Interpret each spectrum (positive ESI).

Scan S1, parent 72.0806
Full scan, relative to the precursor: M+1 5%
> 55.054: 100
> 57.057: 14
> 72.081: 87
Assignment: Neutral losses: NH3 to 55.054. Composition C4H10N+; not identified further. May be an in-source fragment. RT = 8.6 min Collision energy 50.

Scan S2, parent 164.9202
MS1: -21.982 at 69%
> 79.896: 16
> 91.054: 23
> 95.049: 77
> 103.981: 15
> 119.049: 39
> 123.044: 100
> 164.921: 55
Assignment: Formula: undetermined. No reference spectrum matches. RT = 8.6 min Collision energy 50.

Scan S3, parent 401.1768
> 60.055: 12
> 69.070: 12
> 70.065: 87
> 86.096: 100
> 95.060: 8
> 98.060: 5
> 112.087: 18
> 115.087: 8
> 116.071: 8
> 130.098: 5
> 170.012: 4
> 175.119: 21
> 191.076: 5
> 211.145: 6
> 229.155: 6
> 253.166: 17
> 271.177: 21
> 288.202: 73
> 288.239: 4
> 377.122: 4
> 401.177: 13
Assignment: Fragments with one fitting formula: 130.098 C5H12N3O+, 116.071 C5H10NO2+, 115.087 C5H11N2O+, 112.087 C5H10N3+, 95.060 C5H7N2+, 86.096 C5H12N+, 70.065 C4H8N+, 69.070 C5H9+. Possible markers: 86.096 (leucine or isoleucine immonium), 70.065 (proline immonium). Formula: undetermined. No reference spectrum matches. The spectrum may be mixed. RT = 8.6 min Collision energy 50.

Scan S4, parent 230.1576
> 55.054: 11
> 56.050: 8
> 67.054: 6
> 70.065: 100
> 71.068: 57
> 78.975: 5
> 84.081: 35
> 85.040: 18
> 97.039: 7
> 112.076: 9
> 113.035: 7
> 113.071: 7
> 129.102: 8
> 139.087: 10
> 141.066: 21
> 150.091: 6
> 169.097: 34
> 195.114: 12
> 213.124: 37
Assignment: Tentative composition C11H21N2O3+. The selected precursor is its M+1 isotope peak. The spectrum may be mixed. RT = 8.6 min Collision energy 50.

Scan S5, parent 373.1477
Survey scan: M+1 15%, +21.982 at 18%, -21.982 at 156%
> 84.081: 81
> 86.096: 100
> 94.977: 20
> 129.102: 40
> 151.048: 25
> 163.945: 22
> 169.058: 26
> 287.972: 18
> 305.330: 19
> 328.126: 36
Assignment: Neutral losses: CH3NO to 328.126. Fragments: 86.096 C5H12N+, 84.081 C5H10N+. Tentative composition C16H22N4NaO5+. RT = 8.6 min Collision energy 50.

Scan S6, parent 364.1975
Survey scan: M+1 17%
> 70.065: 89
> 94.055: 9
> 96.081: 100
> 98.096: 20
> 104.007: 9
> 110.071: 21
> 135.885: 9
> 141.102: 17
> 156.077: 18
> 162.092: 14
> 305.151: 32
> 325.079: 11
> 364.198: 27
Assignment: Likely formula C17H25N5O4 ([M+H]+, ion C17H26N5O4+). RT = 8.6 min Collision energy 50.

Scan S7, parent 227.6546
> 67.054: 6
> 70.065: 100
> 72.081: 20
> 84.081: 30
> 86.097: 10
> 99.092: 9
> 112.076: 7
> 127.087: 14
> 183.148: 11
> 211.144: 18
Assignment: Formula: undetermined. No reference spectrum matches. RT = 8.6 min Collision energy 50.

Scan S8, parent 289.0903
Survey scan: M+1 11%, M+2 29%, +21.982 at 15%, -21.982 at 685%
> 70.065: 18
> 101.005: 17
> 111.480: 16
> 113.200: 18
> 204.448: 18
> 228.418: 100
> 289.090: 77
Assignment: Composition C11H14N4NaO4+; not identified further. Another ion of the same compound would help confirm this. Some main peaks are unassigned, so the spectrum may be mixed. RT = 8.6 min Collision energy 50.

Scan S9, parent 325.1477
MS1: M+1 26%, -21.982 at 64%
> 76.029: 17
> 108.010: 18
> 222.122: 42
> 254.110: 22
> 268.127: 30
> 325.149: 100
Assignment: Tentative composition C12H22N4NaO5+. This scan alone may not settle the call. RT = 8.6 min Collision energy 50.
Structure candidates for C12H22N4O5 [M+Na]+, most likely first: CC(C)CC(NC(=O)CN)C(=O)NCC(=O)NCC(=O)O (0.20); other (0.80)

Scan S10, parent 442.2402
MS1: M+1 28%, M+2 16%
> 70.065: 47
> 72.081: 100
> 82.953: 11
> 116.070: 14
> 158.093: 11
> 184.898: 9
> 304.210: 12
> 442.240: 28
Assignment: Fragments with one fitting formula: 116.070 C5H10NO2+, 72.081 C4H10N+, 70.065 C4H8N+. Possible markers: 70.065 (proline immonium). Tentative formulas, best first: C26H36NO3S+, score 0.59. If right, neutral C26H35NO3S, [M+H]+. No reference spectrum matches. RT = 8.6 min Collision energy 50.

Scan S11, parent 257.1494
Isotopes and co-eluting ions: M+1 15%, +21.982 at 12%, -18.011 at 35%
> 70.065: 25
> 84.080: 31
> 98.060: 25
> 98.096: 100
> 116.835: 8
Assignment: Likely formula C12H20N2O4 ([M+H]+, ion C12H21N2O4+). Class: Carboxylic acids and derivatives. RT = 8.6 min Collision energy 50.
Structure candidates for C12H20N2O4 [M+H]+, most likely first: CCC(C)C(NC(=O)CN1CCCC1=O)C(=O)O (0.10); CC(C)CC(NC(=O)C1CCCN1C=O)C(=O)O (in silico) (0.06); CCC(C)C(NC(=O)C1CCCN1C=O)C(=O)O (in silico) (0.05); CC(C)CC(NC(=O)CN1CCCC1=O)C(=O)O (0.03); other (0.76)

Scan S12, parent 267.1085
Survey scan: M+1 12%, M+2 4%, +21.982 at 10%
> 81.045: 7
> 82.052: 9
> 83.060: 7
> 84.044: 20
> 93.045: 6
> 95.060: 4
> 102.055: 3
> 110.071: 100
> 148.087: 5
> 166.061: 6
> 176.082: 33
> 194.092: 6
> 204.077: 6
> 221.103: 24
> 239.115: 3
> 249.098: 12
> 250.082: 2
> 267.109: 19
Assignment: Neutral losses: H2O to 249.098, CH2O2 to 221.103. Tentatively O=C1CCC(C(=O)NC(Cc2cnc[nH]2)C(=O)O)N1 or a related isomer (C11H14N4O4, [M+H]+). RT = 8.6 min Collision energy 50.
Structure candidates for C11H14N4O4 [M+H]+, most likely first: O=C1CCC(C(=O)NC(Cc2cnc[nH]2)C(=O)O)N1 (0.36); other (0.64)

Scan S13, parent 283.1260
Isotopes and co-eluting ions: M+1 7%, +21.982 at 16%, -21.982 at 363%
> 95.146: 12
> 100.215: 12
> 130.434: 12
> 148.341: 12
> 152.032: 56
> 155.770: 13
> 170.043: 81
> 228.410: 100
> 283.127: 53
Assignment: Main product ions: 170.043 C5H9NNaO4+, 152.032 C5H7NNaO3+. Likely formula C11H20N2O5 ([M+Na]+, ion C11H20N2NaO5+). RT = 8.6 min Collision energy 50.

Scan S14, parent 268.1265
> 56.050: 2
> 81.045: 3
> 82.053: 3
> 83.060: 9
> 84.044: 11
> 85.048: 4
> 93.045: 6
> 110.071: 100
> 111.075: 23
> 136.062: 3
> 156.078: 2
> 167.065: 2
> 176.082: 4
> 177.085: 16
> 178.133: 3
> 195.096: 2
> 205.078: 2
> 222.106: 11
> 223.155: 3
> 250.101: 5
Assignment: Tentative composition C10H19N3NaO4+. May be an in-source fragment. The spectrum may be mixed. RT = 8.6 min Collision energy 50.

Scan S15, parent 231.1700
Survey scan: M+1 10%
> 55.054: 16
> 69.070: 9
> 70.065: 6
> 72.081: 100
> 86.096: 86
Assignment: Tentatively ValylIsoleucine, CCC(C)C(NC(=O)C(N)C(C)C)C(=O)O or a related isomer (C11H22N2O3, [M+H]+). RT = 8.6 min Collision energy 50.

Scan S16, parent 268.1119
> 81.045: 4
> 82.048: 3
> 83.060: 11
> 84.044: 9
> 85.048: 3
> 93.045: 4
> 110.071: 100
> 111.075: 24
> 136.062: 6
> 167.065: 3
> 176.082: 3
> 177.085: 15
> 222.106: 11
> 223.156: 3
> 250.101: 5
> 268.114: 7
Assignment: Neutral losses: CH2O2 to 222.106. Tentatively O=C1CCC(C(=O)NC(Cc2cnc[nH]2)C(=O)O)N1 or a related isomer (C11H14N4O4, [M+H]+). The selected precursor is its M+1 isotope peak. RT = 8.7 min Collision energy 50.

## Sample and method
Sample origin: Escherichia coli
Instrument: Thermo Orbitrap Exploris 240
Sample metadata: dose: 4x MIC; strain: clinical isolate; time: 2 h; material: culture supernatant
Study: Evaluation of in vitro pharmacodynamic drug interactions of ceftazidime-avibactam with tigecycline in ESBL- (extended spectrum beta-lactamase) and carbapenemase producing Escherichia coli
